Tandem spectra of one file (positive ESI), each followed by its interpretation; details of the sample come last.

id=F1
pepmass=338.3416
81.0703 → 44 C6H9+,
83.0862 → 102 C6H11+,
85.1013 → 40 C6H13+,
86.0607 → 41 C4H8NO+,
95.0877 → 48,
97.0638 → 45 C6H9O+,
97.1004 → 104 C7H13+,
100.0745 → 52 C5H10NO+,
109.1011 → 38 C8H13+,
114.0934 → 55,
125.1337 → 60,
128.1080 → 103,
135.1171 → 58 C10H15+,
139.1151 → 43,
142.1251 → 33,
149.1320 → 42 C11H17+,
153.1267 → 46 C10H17O+,
163.1465 → 30,
170.1540 → 33 C10H20NO+,
181.1577 → 43 C12H21O+,
226.2136 → 36,
233.2256 → 33,
240.2299 → 47,
282.2804 → 65 C18H36NO+ loss of C4H8,
303.3062 → 140 C22H39+ loss of H2O + NH3,
321.3172 → 229,
322.3215 → 76,
338.3431 → 999 precursor
ID: Ion formula C22H44NO+; adduct and structure open. Likely class: Fatty Acyls. tR 7.3 min.

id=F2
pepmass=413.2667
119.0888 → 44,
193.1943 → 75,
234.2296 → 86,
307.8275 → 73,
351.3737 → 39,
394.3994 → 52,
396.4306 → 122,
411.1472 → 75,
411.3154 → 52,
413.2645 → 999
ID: Ion formula C24H38NaO4+; adduct and structure open. This scan alone may not settle the call. tR 7.3 min.

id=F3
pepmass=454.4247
79.0552 → 25,
89.0607 → 24,
94.9949 → 28,
95.0850 → 26,
111.0622 → 41,
113.1309 → 17,
121.1065 → 22,
138.1294 → 113,
139.1287 → 23,
166.0721 → 26,
166.1215 → 243 C10H16NO+,
169.1983 → 26,
184.1340 → 627 C10H18NO2+,
187.0397 → 54,
188.0357 → 25,
197.2283 → 24,
229.0486 → 21,
267.1878 → 18,
268.2997 → 53 C18H38N+,
269.2962 → 22,
270.3200 → 154,
271.3126 → 66,
436.2683 → 29,
436.4164 → 999 C28H54NO2+ loss of H2O,
437.4140 → 313,
437.8083 → 23,
438.4203 → 113,
454.4247 → 180 precursor
ID: Best ion formula, uncertain: C28H56NO3+. This scan alone may not settle the call. tR 7.2 min.

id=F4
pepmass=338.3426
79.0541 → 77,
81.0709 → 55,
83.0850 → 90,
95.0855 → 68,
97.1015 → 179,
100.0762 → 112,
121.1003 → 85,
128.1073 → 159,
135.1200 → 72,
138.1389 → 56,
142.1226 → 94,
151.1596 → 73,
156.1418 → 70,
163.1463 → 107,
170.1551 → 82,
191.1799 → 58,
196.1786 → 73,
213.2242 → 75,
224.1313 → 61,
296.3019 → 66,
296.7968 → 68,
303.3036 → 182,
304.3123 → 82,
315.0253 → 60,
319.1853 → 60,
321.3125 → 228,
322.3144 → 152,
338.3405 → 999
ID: Ion formula C22H44NO+; adduct and structure open. tR 6.7 min.

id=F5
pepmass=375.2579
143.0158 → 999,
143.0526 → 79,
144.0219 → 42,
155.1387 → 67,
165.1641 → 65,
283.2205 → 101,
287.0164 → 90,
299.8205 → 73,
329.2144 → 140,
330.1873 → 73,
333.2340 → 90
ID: Mass differences fit C2H6O to 329.2144. tR 6.7 min.

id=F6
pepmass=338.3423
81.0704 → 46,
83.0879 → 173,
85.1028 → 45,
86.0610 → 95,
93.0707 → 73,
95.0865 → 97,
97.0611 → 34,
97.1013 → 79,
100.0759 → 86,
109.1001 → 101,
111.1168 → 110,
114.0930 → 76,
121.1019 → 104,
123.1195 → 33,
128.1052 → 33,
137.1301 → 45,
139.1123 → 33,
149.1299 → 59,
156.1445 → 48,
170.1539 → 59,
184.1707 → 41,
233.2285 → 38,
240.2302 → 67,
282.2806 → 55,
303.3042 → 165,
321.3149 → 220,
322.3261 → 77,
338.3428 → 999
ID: Tentatively the lipid FA 22:1 amide (C22H43NO, [M+H]+). tR 7.4 min.

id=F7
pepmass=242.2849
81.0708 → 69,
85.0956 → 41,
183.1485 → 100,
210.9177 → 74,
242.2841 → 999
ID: Best ion formula, uncertain: C16H36N+. tR 6.8 min.

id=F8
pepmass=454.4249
79.0552 → 22,
93.0697 → 19,
127.1478 → 25,
138.1281 → 86 C9H16N+,
142.1579 → 32,
166.1206 → 112,
166.1606 → 32,
179.1102 → 30,
184.1055 → 23,
184.1336 → 775 C10H18NO2+,
185.1356 → 67,
187.0314 → 69,
187.1306 → 34,
205.0427 → 25,
237.0256 → 24,
268.2998 → 24,
270.3120 → 167,
271.3290 → 46,
336.1195 → 26,
338.3239 → 29,
349.1876 → 20,
354.1680 → 30,
413.2725 → 25,
436.4136 → 999 C28H54NO2+ loss of H2O,
437.4169 → 325,
438.3969 → 21,
451.3180 → 22,
454.4218 → 80 precursor
ID: Ion formula C28H56NO3+; adduct and structure open. This scan alone may not settle the call. tR 7.2 min.

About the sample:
Mass spectrometer: maXis
Run type: blank
Study: AMG 500 09202016
MassIVE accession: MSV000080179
